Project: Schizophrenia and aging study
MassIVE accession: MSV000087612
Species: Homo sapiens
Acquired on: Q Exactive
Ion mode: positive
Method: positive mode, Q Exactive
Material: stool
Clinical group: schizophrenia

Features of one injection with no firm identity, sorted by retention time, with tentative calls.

{"Id": "F1", "PrecMz": 411.2896, "RtSeconds": 377, "Charge": "1+", "mzs": [69.0701, 121.0649, 267.1742, 163.1480, 133.1014, 173.0962, 135.0804, 115.0754, 147.1169, 121.1013, 107.0855, 95.0855, 268.1774, 81.0700, 393.2793, 159.1167, 135.1168, 147.0807, 297.2213, 109.1013, 149.0962, 161.0960], "intensities": [100, 97, 89, 70, 49, 30, 28, 27, 26, 24, 23, 21, 20, 19, 19, 18, 18, 17, 17, 16, 16, 14], "ann": ["C5H9+", "C8H9O+", "C19H23O+ (C8H16O2 lost)", "C12H19+", "C10H13+", "C12H13O+", "C9H11O+", "C6H11O2+", "C11H15+", "C9H13+", "C8H11+", "C7H11+", "", "C6H9+", "C27H37O2+ (H2O lost)", "C12H15+", "C10H15+", "C10H11O+", "C21H29O+ (C6H10O2 lost)", "C8H13+", "C10H13O+", "C11H13O+"]}
Result: Tentatively Diosgenone, CC1CCC2(OC1)OC1CC3C4CCC5=CC(=O)C=CC5(C)C4CCC3(C)C1C2C or a related isomer (C27H38O3, [M+H]+). Confidence 0.50.
Possible structures for C27H38O3 [M+H]+ (probability): Diosgenone, CC1CCC2(OC1)OC1CC3C4CCC5=CC(=O)C=CC5(C)C4CCC3(C)C1C2C, p=0.18 | CC1C2CCC3C4CCC5=CC(=O)C=CC5(C)C4CCC32COC12CCC(C)(C)O2, p=0.03 | other, p=0.79

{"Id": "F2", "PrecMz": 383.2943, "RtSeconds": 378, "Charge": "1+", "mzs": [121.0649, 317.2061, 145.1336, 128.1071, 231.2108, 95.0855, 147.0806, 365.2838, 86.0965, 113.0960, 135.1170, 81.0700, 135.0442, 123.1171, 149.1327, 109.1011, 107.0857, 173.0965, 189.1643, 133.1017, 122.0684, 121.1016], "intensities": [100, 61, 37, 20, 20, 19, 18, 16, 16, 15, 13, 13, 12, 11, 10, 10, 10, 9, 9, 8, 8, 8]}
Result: Neutral losses: H2O to 365.2838. By mass alone: 149.1327 C11H17+, 145.1336 C7H17N2O+, 135.1170 C10H15+, 133.1017 C10H13+, 128.1071 C7H14NO+, 123.1171 C9H15+, 121.1016 C9H13+, 121.0649 C8H9O+, 113.0960 C7H13O+, 109.1011 C8H13+, 107.0857 C8H11+, 95.0855 C7H11+, 86.0965 C5H12N+, 81.0700 C6H9+. Often a marker: 86.0965 (leucine or isoleucine immonium); isomers are possible.

{"Id": "F3", "PrecMz": 398.2685, "RtSeconds": 382, "Charge": "1+", "mzs": [331.2219, 121.0649, 135.0443, 62.9820, 95.0855, 398.2674, 109.1013, 81.0701, 135.1170, 147.0809, 332.2253, 173.0963, 69.0702, 247.2421, 163.1483, 57.0703, 83.0856, 100.1121, 135.0806, 121.1012, 381.3150, 123.1169], "intensities": [100, 63, 57, 23, 22, 19, 17, 17, 17, 16, 12, 12, 11, 10, 10, 10, 9, 9, 8, 7, 7, 7], "ann": ["", "C8H9O+", "C8H7O2+", "", "C7H11+", "precursor", "C8H13+", "C6H9+", "C10H15+", "C10H11O+", "", "C12H13O+", "C5H9+", "C18H31+ (C7H5NO3 lost)", "C12H19+", "C4H9+", "C6H11+", "C6H14N+", "C9H11O+", "C9H13+", "", "C9H15+"]}
Result: Ion formula C25H36NO3+; adduct and structure open. A better scan would help confirm this. Confidence 0.98.

{"Id": "F4", "PrecMz": 421.3098, "RtSeconds": 384, "Charge": "1+", "mzs": [135.0806, 245.1898, 139.1120, 175.1117, 90.9766, 149.1324, 227.1790, 149.0961, 97.0648, 95.0855, 136.0841, 246.1935, 147.0805, 93.0699, 89.0597, 121.1013, 283.2055, 107.0855, 109.1013, 135.1170, 81.0700, 228.1824], "intensities": [100, 53, 32, 26, 24, 23, 20, 19, 11, 11, 10, 9, 9, 8, 8, 8, 7, 7, 7, 6, 6, 6], "ann": ["C9H11O+", "C17H25O+ (C12H16O lost)", "C9H15O+", "C12H15O+", "", "C11H17+", "C17H23+ (C12H18O2 lost)", "C10H13O+", "C6H9O+", "C7H11+", "", "", "C10H11O+", "C7H9+", "", "C9H13+", "C20H27O+ (C9H14O lost)", "C8H11+", "C8H13+", "C10H15+", "C6H9+", ""]}
Result: Tentative composition C29H41O2+. Confidence 0.81.

{"Id": "F5", "PrecMz": 415.3205, "RtSeconds": 385, "Charge": "1+", "mzs": [109.0649, 97.0648, 415.3206, 119.0856, 397.3104, 95.0855, 109.1012, 81.0700, 123.0806, 121.0652, 171.1171, 98.0679, 121.1012, 107.0855, 369.3149, 110.0680, 69.0702, 91.8875, 398.3116, 135.0807, 83.0492, 177.1282], "intensities": [100, 83, 42, 27, 15, 15, 14, 12, 8, 8, 8, 8, 7, 7, 7, 7, 7, 7, 6, 6, 6, 6], "ann": ["C7H9O+", "C6H9O+", "precursor", "C9H11+", "C27H41O2+ (H2O lost)", "C7H11+", "C8H13+", "C6H9+", "C8H11O+", "C8H9O+", "C13H15+", "", "C9H13+", "C8H11+", "C26H41O+ (CH2O2 lost)", "", "C5H9+", "", "", "C9H11O+", "C5H7O+", "C12H17O+"]}
Result: Tentatively Delta4-dafachronate, CC(CCCC(C)C1CCC2C3CCC4=CC(=O)CCC4(C)C3CCC12C)C(=O)O or a related isomer (C27H42O3, [M+H]+). Confidence 0.50.
Possible structures for C27H42O3 [M+H]+ (probability): Delta4-dafachronate, CC(CCCC(C)C1CCC2C3CCC4=CC(=O)CCC4(C)C3CCC12C)C(=O)O, p=0.35 | CC(C)CCCC(C(=O)O)C1CCC2C3CCC4=CC(=O)CCC4(C)C3CCC12C (in silico), p=0.05 | other, p=0.60

{"Id": "F6", "PrecMz": 411.3250, "RtSeconds": 388, "Charge": "1+", "mzs": [121.0649, 123.1169, 83.0856, 95.0855, 81.0700, 109.1012, 69.0702, 147.0806, 55.0547, 149.1323, 135.1169, 99.0805, 137.1327, 57.0704, 267.1740, 135.0804, 163.1481, 151.0755, 149.0961, 173.0961, 121.1012, 343.2212], "intensities": [100, 52, 36, 36, 29, 27, 24, 22, 16, 15, 15, 14, 13, 13, 13, 13, 12, 11, 10, 10, 10, 10], "ann": ["C8H9O+", "C9H15+", "C6H11+", "C7H11+", "C6H9+", "C8H13+", "C5H9+", "C10H11O+", "C4H7+", "C11H17+", "C10H15+", "C6H11O+", "C10H17+", "C4H9+", "C19H23O+ (C9H20O lost)", "C9H11O+", "C12H19+", "C9H11O2+", "C10H13O+", "C12H13O+", "C9H13+", ""]}
Result: Tentative composition C28H43O2+. Confidence 0.53.

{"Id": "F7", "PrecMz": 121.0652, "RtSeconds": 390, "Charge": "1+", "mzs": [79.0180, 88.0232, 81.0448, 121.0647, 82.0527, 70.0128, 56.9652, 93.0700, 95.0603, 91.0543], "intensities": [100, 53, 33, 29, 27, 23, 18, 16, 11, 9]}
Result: Ion formula C8H9O+; adduct and structure open.

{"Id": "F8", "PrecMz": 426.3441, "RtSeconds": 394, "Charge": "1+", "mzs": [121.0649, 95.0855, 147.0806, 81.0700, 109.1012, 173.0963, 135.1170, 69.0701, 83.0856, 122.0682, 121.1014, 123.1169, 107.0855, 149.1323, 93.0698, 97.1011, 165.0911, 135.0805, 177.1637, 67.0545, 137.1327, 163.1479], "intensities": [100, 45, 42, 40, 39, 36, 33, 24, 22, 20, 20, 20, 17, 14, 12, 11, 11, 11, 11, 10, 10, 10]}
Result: By mass alone: 165.0911 C10H13O2+, 163.1479 C12H19+, 149.1323 C11H17+, 137.1327 C10H17+, 135.1170 C10H15+, 135.0805 C9H11O+, 123.1169 C9H15+, 121.1014 C9H13+, 121.0649 C8H9O+, 109.1012 C8H13+, 107.0855 C8H11+, 97.1011 C7H13+, 95.0855 C7H11+, 93.0698 C7H9+, 83.0856 C6H11+, 81.0700 C6H9+, 69.0701 C5H9+, 67.0545 C5H7+.
